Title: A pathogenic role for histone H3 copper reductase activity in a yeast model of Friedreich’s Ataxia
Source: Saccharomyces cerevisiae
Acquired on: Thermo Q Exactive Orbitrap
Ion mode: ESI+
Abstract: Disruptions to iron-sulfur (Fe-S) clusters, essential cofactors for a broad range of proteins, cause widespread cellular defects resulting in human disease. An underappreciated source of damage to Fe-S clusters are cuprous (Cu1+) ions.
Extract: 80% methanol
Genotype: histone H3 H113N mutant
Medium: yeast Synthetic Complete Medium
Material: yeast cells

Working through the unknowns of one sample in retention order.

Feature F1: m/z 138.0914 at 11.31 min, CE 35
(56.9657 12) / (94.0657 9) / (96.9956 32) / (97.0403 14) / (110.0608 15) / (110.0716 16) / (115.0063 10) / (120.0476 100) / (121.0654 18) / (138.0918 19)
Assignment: Likely formula C8H11NO ([M+H]+, ion C8H12NO+).

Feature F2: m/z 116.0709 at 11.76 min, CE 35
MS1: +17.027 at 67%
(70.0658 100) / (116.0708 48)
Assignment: Tentatively Proline, O=C(O)C1CCCN1 or a related isomer (C5H9NO2, [M+H]+). Likely class: Carboxylic acids and derivatives.
Peak assignments: m/z 70.0658 C4H8N+ | m/z 116.0708 C5H10NO2+ (precursor)
Candidates for C5H9NO2 [M+H]+, with the chance of each: 46% Proline, O=C(O)C1CCCN1 | 54% none of these

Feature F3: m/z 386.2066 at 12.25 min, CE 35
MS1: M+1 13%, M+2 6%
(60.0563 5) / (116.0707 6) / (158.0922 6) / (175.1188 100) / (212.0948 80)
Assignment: Small ions: 158.0922 C6H12N3O2+, 116.0707 C5H10NO2+.

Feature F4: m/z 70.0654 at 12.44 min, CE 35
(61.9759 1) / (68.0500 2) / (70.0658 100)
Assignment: Composition C4H8N+; not identified further. Possibly formed in the source.

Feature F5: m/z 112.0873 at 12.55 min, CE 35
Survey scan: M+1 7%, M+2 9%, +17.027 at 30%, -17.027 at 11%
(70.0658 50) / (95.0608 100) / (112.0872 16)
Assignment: Likely Histamine, NCCc1c[nH]cn1 (C5H9N3, [M+H]+).
Peak assignments: m/z 70.0658 C4H8N+ | m/z 95.0608 C5H7N2+ | m/z 112.0872 C5H10N3+ (precursor)
Candidates for C5H9N3 [M+H]+, with the chance of each: 80% Histamine, NCCc1c[nH]cn1 | 20% none of these

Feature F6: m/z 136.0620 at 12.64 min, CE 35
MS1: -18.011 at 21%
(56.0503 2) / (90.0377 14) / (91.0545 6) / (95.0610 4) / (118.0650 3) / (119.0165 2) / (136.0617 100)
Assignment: Ion formula probably C5H6N5+.

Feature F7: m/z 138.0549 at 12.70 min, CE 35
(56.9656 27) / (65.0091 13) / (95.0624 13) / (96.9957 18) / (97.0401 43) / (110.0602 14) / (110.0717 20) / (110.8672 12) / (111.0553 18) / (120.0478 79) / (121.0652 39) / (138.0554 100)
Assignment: Composition C7H8NO2+; not identified further. The spectrum may be mixed.

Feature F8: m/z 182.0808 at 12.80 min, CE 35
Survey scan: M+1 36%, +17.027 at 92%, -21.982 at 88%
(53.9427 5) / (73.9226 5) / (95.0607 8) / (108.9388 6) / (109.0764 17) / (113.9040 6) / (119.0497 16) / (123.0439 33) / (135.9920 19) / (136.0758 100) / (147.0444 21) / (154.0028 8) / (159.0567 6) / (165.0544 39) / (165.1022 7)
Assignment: Mass differences fit NH3 to 165.0544, H2O + NH3 to 147.0444, CH2O2 to 136.0758. Small ions: 136.0758 C8H10NO+, 109.0764 C6H9N2+. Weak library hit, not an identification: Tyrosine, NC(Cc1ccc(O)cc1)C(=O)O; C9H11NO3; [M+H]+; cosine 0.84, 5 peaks.

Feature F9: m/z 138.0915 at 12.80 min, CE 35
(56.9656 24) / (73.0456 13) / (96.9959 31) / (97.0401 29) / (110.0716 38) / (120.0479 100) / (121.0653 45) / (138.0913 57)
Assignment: Composition C8H12NO+; not identified further. The spectrum may be mixed.

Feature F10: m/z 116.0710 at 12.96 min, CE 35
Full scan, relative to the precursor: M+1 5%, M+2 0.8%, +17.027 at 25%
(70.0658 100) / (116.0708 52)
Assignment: Likely formula C5H9NO2 ([M+H]+, ion C5H10NO2+). Likely class: Carboxylic acids and derivatives. This scan alone may not settle the call.
Peak assignments: m/z 70.0658 C4H8N+ | m/z 116.0708 C5H10NO2+ (precursor)
Candidates for C5H9NO2 [M+H]+, with the chance of each: 29% Proline, O=C(O)C1CCCN1 | 4% Allylglycine, C=CCC(N)C(=O)O | 67% none of these

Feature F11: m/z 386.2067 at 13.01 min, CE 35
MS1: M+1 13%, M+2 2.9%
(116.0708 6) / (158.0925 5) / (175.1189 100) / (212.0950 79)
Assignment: Small ions: 158.0925 C6H12N3O2+, 116.0708 C5H10NO2+.

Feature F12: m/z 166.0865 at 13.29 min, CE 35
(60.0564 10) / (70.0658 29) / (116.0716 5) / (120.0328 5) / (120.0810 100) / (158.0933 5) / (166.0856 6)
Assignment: Tentatively Phenylalanine, NC(Cc1ccccc1)C(=O)O (C9H11NO2, [M+H]+). Likely class: Carboxylic acids and derivatives. The spectrum may be mixed.
Peak assignments: m/z 70.0658 C4H8N+ | m/z 116.0716 C5H10NO2+ | m/z 120.0810 C8H10N+ | m/z 166.0856 C9H12NO2+ (precursor)
Candidates for C9H11NO2 [M+H]+, with the chance of each: 63% Phenylalanine, NC(Cc1ccccc1)C(=O)O | 37% none of these

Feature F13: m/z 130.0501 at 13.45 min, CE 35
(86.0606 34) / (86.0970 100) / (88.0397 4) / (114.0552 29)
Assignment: Ion formula probably C5H8NO3+. Possibly formed in the source. Some main peaks are unassigned, so the spectrum may be mixed. The spectrum may be mixed.

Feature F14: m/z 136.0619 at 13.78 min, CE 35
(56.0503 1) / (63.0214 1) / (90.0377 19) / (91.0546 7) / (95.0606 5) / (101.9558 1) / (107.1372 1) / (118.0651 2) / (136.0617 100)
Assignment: Ion formula probably C5H6N5+. The spectrum may be mixed.

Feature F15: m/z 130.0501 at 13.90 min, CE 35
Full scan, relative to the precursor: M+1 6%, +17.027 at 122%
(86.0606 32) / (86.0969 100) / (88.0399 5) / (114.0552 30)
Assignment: Ion formula probably C5H8NO3+. Possibly formed in the source. Some main peaks are unassigned, so the spectrum may be mixed.

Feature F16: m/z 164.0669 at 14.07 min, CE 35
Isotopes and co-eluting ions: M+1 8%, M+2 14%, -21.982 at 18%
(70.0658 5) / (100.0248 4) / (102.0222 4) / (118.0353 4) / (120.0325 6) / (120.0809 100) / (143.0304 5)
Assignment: Small ions: 70.0658 C4H8N+.

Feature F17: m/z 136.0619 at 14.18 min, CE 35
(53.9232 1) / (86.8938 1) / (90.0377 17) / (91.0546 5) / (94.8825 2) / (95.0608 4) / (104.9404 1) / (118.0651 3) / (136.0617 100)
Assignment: Ion formula probably C5H6N5+. The spectrum may be mixed.

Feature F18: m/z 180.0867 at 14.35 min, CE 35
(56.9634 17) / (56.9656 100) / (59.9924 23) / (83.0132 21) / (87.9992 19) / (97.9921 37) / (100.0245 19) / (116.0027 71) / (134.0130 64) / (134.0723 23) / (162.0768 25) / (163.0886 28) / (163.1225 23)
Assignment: Unknown. The spectrum may be mixed.

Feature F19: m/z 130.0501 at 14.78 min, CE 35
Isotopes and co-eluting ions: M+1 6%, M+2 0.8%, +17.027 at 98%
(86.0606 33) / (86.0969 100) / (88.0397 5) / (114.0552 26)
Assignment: Ion formula probably C5H8NO3+. Some main peaks are unassigned, so the spectrum may be mixed.

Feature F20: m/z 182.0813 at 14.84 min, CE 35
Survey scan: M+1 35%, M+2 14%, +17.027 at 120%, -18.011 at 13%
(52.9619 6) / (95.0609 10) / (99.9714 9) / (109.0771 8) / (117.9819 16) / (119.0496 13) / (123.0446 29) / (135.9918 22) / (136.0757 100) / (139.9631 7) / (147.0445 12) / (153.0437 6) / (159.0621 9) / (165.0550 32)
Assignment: Mass differences fit NH3 to 165.0550, H2O + NH3 to 147.0445, CH2O2 to 136.0757. Small ions: 136.0757 C8H10NO+, 123.0446 C7H7O2+.

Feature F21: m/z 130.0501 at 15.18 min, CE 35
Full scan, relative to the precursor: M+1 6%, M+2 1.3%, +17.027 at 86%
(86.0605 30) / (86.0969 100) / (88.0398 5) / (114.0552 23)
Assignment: Ion formula probably C5H8NO3+. Some main peaks are unassigned, so the spectrum may be mixed.

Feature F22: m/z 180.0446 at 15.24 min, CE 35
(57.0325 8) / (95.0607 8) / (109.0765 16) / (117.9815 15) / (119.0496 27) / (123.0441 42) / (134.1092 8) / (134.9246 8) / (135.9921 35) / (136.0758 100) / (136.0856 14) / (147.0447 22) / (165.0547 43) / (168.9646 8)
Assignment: Unknown. The spectrum may be mixed.

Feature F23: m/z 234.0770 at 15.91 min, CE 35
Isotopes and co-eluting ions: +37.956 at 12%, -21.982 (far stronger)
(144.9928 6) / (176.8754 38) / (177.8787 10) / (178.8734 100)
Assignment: Composition C7H17NNaO4S+; not identified further. Another ion of the same compound would help confirm this. Some main peaks are unassigned, so the spectrum may be mixed.

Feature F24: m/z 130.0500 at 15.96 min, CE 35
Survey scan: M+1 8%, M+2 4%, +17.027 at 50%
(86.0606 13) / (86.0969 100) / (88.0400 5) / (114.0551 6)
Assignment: Ion formula probably C5H8NO3+. Some main peaks are unassigned, so the spectrum may be mixed.

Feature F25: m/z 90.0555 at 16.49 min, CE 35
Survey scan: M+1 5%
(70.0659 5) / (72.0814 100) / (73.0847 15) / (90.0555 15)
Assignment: Composition C3H8NO2+; not identified further. Some main peaks are unassigned, so the spectrum may be mixed.
